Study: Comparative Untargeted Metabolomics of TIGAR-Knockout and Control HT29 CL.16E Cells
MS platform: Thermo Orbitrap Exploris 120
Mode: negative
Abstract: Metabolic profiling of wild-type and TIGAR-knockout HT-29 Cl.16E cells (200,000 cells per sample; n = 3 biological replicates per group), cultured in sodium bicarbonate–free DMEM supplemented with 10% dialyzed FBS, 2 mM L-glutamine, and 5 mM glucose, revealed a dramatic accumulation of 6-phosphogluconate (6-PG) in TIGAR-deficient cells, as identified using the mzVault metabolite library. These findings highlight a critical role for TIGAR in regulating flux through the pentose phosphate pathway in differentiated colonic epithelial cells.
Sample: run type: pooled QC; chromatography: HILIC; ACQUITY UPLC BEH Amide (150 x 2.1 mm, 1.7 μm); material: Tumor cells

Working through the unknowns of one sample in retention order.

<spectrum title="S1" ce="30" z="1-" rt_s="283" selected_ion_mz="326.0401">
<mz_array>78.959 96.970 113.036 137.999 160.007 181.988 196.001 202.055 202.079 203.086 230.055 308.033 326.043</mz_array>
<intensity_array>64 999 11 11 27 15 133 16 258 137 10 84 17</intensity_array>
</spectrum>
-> Ranked ion formulas (unconfirmed): C8H13N3O9P- (63% of fragment height); C15H11ClF2NO3- (42% of fragment height).

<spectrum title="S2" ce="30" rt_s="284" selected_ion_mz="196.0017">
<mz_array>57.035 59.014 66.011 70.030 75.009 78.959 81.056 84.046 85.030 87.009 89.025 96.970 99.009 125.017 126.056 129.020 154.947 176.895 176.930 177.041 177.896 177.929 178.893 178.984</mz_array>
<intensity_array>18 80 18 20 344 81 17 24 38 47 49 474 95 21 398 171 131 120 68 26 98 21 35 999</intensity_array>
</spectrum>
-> Fragments with one fitting formula: 129.020 C5H5O4-, 99.009 C4H3O3-, 75.009 C2H3O3-.

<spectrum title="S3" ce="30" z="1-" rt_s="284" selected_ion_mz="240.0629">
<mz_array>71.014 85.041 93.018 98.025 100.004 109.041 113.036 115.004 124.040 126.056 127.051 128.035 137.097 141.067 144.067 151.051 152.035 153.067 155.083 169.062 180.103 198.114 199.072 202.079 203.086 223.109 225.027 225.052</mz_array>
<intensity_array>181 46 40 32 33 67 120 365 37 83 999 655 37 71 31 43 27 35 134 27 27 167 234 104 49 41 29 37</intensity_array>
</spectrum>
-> Ranked ion formulas (unconfirmed): C9H10N3O5- (67% of fragment height). Fragments with one fitting formula: 128.035 C5H6NO3-, 127.051 C5H7N2O2-, 115.004 C4H3O4-.

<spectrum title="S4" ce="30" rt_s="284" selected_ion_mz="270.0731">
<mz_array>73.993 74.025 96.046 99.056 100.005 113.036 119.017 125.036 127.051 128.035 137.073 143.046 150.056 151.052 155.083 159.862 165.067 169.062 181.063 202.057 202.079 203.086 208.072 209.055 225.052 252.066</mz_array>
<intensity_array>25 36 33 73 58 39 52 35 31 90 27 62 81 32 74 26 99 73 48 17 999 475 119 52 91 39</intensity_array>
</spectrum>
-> Fragments with one fitting formula: 143.046 C5H7N2O3-, 128.035 C5H6NO3-, 99.056 C4H7N2O-.

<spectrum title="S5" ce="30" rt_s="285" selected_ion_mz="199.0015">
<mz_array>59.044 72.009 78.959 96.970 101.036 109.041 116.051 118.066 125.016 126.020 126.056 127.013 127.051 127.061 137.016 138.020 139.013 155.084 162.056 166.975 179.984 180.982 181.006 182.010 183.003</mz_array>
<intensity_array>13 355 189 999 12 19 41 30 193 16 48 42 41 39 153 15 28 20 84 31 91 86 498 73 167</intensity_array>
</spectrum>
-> Main product ions: 96.970 H2O4P-, 78.959 O3P-. Likely formula C4H9O7P ([M-H]-, ion C4H8O7P-). Much of the strong signal is not assigned to this ion. The spectrum may be mixed.

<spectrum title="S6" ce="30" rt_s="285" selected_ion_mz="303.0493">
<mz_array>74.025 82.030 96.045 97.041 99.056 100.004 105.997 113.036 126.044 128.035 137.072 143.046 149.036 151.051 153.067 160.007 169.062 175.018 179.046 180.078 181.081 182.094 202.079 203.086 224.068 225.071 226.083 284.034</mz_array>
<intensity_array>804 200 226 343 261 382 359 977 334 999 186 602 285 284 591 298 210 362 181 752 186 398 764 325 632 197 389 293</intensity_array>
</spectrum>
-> Likely formula C10H13N3O6S ([M-H]-, ion C10H12N3O6S-). The selected precursor is its M+1 isotope peak.

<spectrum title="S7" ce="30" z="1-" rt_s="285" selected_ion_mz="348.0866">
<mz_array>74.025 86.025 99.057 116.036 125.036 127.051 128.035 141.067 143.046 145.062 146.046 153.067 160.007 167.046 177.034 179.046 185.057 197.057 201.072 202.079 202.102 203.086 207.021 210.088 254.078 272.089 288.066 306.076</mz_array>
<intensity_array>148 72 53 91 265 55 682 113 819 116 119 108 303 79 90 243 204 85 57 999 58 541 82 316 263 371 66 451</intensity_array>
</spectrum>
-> Mass differences fit C2H2O to 306.076. Fragments with one fitting formula: 143.046 C5H7N2O3-, 128.035 C5H6NO3-, 125.036 C5H5N2O2-.

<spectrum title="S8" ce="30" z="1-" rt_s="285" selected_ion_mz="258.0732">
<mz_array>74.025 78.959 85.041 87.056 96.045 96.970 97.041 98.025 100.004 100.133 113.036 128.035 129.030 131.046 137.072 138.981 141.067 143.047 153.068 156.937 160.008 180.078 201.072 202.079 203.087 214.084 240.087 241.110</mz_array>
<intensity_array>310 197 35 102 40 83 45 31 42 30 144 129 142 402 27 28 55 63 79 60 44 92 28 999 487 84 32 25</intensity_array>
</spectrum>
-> Mass differences fit C5H7NO3 to 129.030. Fragments with one fitting formula: 128.035 C5H6NO3-, 113.036 C4H5N2O2-, 74.025 C2H4NO2-. Commonly read as 74.025 (glycinate), though other structures fit.

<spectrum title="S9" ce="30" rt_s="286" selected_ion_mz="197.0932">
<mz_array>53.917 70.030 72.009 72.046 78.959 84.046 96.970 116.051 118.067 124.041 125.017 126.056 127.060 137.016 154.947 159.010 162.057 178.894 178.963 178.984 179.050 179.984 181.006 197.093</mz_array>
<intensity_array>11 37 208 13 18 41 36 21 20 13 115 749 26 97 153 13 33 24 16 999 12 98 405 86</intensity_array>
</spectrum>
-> Fragments with one fitting formula: 126.056 C6H8NO2-, 72.009 C2H2NO2-. The spectrum may be mixed.

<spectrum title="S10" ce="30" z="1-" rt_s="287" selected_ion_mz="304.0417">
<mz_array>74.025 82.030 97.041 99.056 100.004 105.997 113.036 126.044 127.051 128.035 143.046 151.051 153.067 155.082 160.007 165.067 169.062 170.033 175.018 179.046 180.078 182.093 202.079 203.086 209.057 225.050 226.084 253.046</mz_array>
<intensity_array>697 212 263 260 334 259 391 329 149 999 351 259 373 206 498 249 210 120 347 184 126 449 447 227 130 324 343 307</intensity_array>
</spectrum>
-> Fragments with one fitting formula: 143.046 C5H7N2O3-, 113.036 C4H5N2O2-, 74.025 C2H4NO2-. Commonly read as 74.025 (glycinate), though other structures fit. The spectrum may be mixed.

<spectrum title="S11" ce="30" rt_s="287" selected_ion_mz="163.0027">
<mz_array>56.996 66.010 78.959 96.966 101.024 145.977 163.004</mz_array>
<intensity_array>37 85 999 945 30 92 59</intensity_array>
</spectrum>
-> Likely inorganic or metal-containing ion. The spectrum may be mixed.

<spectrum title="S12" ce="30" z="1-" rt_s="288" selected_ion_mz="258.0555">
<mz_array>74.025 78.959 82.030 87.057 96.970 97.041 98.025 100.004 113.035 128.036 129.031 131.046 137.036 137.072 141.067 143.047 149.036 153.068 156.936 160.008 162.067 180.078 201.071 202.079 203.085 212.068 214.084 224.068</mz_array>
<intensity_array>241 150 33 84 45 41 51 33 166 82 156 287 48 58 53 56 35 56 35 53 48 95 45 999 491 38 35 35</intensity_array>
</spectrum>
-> Fragments with one fitting formula: 113.035 C4H5N2O2-, 87.057 C3H7N2O-, 74.025 C2H4NO2-. Commonly read as 74.025 (glycinate), though other structures fit. The spectrum may be mixed.

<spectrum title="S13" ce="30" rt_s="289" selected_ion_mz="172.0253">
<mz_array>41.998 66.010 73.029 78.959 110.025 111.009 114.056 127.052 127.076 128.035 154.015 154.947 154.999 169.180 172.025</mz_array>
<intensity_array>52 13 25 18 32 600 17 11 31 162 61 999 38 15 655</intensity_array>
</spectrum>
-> Likely formula C6H7NO5 ([M-H]-, ion C6H6NO5-).

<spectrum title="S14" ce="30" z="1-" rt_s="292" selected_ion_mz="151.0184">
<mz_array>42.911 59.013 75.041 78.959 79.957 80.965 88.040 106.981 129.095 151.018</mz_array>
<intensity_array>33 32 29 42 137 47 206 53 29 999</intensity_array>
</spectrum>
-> Ion formula probably C3H7N2O3S-. Likely class: Organic sulfonic acids and derivatives.
Chance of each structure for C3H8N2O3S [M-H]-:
- NC=NCCS(=O)(=O)O (in silico): 0.15
- none of these: 0.85

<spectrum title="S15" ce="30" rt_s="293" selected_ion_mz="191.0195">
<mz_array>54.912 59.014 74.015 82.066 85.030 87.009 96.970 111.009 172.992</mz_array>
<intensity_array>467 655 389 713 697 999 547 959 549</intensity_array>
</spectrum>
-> Fragment formulas: 111.009 C5H3O3-, 87.009 C3H3O3-, 85.030 C4H5O2-, 59.014 C2H3O2-. [M-H]- of C6H8O7; best candidate, uncertain: Citric acid, O=C(O)CC(O)(CC(=O)O)C(=O)O. The spectrum may be mixed.
Chance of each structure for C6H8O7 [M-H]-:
- Citric acid, O=C(O)CC(O)(CC(=O)O)C(=O)O: 0.61
- Glucaro-1,4-lactone, O=C1OC(C(O)C(=O)O)C(O)C1O: 0.07
- 2-(dioxiran-3-ylmethyl)-2-hydroxybutanedioic acid, O=C(O)CC(O)(CC1OO1)C(=O)O: 0.05
- none of these: 0.27

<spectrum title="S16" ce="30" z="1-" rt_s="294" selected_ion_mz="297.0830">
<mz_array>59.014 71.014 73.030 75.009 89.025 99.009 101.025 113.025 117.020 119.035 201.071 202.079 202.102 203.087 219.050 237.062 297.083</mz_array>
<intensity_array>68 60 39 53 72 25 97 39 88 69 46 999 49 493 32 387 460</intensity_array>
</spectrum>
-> Mass differences fit C2H4O2 to 237.062. Fragments with one fitting formula: 117.020 C4H5O4-, 101.025 C4H5O3-, 89.025 C3H5O3-.

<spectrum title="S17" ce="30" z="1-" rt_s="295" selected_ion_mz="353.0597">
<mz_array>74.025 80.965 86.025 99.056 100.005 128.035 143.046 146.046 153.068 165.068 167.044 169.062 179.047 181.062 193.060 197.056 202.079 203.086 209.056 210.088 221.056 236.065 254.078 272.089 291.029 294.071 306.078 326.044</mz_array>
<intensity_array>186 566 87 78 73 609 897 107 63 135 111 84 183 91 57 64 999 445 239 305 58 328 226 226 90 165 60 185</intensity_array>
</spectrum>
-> Fragments with one fitting formula: 143.046 C5H7N2O3-, 128.035 C5H6NO3-, 74.025 C2H4NO2-. Commonly read as 74.025 (glycinate), though other structures fit.

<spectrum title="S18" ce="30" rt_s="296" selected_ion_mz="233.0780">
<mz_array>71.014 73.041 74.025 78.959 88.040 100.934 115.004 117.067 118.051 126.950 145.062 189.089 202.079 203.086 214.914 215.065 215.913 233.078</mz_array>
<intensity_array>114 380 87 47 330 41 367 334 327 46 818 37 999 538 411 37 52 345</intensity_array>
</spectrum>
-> Assigned ions: 145.062 C5H9N2O3-, 118.051 C4H8NO3-, 117.067 C4H9N2O2-, 115.004 C4H3O4-, 88.040 C3H6NO2-, 73.041 C2H5N2O-. Ion formula probably C8H13N2O6-.
Chance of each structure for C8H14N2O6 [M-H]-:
- CC(NC(CC(=O)O)C(=O)O)C(N)C(=O)O: 0.17
- Thr-Asp, CC(O)C(N)C(=O)NC(CC(=O)O)C(=O)O: 0.15
- Ethylenediaminetriacetic acid, O=C(O)CNCCN(CC(=O)O)CC(=O)O: 0.09
- none of these: 0.59

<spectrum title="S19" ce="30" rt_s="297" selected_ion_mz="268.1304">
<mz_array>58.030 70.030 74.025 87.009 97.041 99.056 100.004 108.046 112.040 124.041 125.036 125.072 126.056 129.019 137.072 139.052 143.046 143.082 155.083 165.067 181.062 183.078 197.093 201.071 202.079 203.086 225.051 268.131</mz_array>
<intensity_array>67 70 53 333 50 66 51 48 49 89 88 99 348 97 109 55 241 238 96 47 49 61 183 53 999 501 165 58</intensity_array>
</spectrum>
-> Fragments with one fitting formula: 143.046 C5H7N2O3-, 126.056 C6H8NO2-, 87.009 C3H3O3-. The spectrum may be mixed.
